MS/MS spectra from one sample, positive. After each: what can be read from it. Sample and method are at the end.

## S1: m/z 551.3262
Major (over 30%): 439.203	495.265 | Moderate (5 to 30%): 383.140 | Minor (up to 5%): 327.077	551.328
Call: Likely formula C34H47O4P ([M+H]+, ion C34H48O4P+). Confidence 0.75. Eluted at 48.2 min.
Structure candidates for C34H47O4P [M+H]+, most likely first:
14% bis(2,4-ditert-butylphenyl) phenyl phosphate, CC(C)(C)c1ccc(OP(=O)(Oc2ccccc2)Oc2ccc(C(C)(C)C)cc2C(C)(C)C)c(C(C)(C)C)c1
3% CC(C)(C)c1ccc(OP(=O)(Oc2ccc(C(C)(C)C)cc2)Oc2ccc(C(C)(C)C)cc2C(C)(C)C)cc1 (in silico)
83% something else
Peak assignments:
551.328: precursor
495.265: C30H40O4P+
439.203: C26H32O4P+
383.140: C22H24O4P+

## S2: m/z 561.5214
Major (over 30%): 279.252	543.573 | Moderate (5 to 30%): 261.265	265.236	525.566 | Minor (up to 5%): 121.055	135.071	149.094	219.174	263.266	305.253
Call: Tentative composition C37H69O3+. A better scan would help confirm this. Much of the strong signal is not assigned to this ion. Eluted at 48.3 min.

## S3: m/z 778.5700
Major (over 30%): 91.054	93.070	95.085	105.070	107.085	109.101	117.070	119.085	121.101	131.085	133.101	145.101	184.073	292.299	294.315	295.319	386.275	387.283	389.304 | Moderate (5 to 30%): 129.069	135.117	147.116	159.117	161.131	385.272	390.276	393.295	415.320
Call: Tentative composition C45H81NO7P+. A better scan would help confirm this. Confidence 0.68. Eluted at 48.3 min.
Peak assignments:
415.320: C27H43O3+
390.276: C20H41NO4P+
389.304: C25H41O3+
294.315: C20H40N+
292.299: C20H38N+
184.073: C5H15NO4P+
161.131: C12H17+
159.117: C12H15+
147.116: C11H15+
145.101: C11H13+
135.117: C10H15+
133.101: C10H13+
131.085: C10H11+
129.069: C10H9+
121.101: C9H13+
119.085: C9H11+
117.070: C9H9+
109.101: C8H13+
107.085: C8H11+
105.070: C8H9+
95.085: C7H11+
93.070: C7H9+
91.054: C7H7+

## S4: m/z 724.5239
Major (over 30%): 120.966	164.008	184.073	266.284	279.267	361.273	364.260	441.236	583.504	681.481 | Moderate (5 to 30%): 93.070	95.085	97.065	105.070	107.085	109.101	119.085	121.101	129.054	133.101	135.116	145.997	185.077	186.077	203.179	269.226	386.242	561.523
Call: Composition C41H75NO7P+; not identified further. Class: Glycerophospholipids. Confidence 0.99. Eluted at 48.3 min.
Peak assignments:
681.481: C39H70O7P+
561.523: C37H69O3+
364.260: C18H39NO4P+
361.273: C23H37O3+
279.267: C19H35O+
269.226: C20H29+
266.284: C18H36N+
203.179: C15H23+
184.073: C5H15NO4P+
135.116: C10H15+
133.101: C10H13+
129.054: C6H9O3+
121.101: C9H13+
119.085: C9H11+
109.101: C8H13+
107.085: C8H11+
105.070: C8H9+
97.065: C6H9O+
95.085: C7H11+
93.070: C7H9+

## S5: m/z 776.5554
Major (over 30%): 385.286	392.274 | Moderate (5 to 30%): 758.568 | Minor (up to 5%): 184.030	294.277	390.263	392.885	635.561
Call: Composition C45H79NO7P+; not identified further. A better scan would help confirm this. Eluted at 48.4 min.

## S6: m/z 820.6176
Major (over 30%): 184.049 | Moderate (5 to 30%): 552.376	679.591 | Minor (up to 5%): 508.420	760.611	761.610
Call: Tentative composition C48H87NO7P+. Confidence 0.68. Eluted at 48.4 min.

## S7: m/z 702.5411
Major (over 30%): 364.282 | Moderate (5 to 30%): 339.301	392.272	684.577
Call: Tentative composition C39H77NO7P+. A better scan would help confirm this. Eluted at 48.8 min.

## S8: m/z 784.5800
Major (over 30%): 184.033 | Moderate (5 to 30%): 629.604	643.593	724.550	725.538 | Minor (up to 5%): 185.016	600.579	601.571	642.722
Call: Tentative composition C44H83NO8P+. A better scan would help confirm this. Eluted at 48.9 min.

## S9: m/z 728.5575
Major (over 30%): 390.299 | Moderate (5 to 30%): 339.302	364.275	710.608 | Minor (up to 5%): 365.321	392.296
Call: A weak lead: PE O-36:3, C41H78NO7P, [M+H]+. A better scan would help confirm this. Confidence 0.61. Eluted at 49.0 min.
Peak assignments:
390.299: C24H40NO3+
339.302: C25H39+

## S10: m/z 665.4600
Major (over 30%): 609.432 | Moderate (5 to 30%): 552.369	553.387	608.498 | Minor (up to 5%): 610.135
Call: Tentative composition C42H64O4P+. What was isolated is the M+2 isotope of that ion. Eluted at 49.1 min.

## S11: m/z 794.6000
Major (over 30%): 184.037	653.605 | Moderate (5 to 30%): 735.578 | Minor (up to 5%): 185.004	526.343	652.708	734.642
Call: Tentative composition C46H85NO7P+. A better scan would help confirm this. Eluted at 49.5 min.

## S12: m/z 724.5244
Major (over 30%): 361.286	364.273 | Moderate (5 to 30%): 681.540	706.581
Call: Tentative composition C41H75NO7P+. Class: Glycerophospholipids. A better scan would help confirm this. Confidence 0.81. Eluted at 49.5 min.
Peak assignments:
361.286: C20H42O3P+

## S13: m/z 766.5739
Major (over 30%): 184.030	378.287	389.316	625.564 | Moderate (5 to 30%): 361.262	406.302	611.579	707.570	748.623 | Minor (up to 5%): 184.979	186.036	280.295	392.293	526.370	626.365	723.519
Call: Tentative composition C44H81NO7P+. A better scan would help confirm this. Confidence 0.68. Eluted at 50.0 min.
Peak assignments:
707.570: C43H80O5P+
389.316: C22H46O3P+

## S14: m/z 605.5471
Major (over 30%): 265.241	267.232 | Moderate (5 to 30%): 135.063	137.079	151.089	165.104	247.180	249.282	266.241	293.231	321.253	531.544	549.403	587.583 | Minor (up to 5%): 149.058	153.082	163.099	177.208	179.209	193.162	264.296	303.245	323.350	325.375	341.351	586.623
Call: Tentative composition C39H73O4+. A better scan would help confirm this. Eluted at 50.1 min.

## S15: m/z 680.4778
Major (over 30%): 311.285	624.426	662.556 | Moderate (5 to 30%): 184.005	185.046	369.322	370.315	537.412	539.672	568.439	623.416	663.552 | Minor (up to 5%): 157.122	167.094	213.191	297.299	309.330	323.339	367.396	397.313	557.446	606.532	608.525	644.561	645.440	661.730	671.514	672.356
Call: Tentative composition C42H67NO4P+. Another ion of the same compound would help confirm this. Confidence 0.56. Eluted at 50.1 min.
Peak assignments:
624.426: C39H61O4P+•

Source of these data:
Organism or sample type: Homo sapiens
Acquired on: LTQ Orbitrap Velos
Preparation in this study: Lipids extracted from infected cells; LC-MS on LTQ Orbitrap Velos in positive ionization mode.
Treatment: icSARS-CoV infection
Material: cells
Method: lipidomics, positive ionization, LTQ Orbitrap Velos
Strain: 2B4
Dose: MOI 5
Time: 36 h post-infection
Study: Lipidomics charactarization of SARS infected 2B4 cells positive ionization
Tags: proteomics
